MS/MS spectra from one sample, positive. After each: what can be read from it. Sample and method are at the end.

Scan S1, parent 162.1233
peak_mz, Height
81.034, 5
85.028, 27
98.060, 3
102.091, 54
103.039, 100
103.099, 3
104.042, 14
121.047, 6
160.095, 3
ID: Ranked ion formulas (unconfirmed): C6H16N3O2+ 0.16. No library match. Retention time: 0.8 min.

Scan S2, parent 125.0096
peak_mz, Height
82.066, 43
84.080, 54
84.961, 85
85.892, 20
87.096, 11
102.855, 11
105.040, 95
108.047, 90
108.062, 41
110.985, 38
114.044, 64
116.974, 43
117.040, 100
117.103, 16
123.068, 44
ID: No confident formula. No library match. Retention time: 0.6 min.

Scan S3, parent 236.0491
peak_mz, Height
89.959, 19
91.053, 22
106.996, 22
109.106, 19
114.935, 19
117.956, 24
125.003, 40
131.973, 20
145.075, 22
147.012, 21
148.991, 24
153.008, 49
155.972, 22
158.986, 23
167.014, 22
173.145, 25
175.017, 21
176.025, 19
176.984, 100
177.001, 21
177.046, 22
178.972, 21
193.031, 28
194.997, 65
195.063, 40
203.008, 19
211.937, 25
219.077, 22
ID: Precursor loses C2H4O2 to 176.025. No confident formula. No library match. Retention time: 0.5 min.
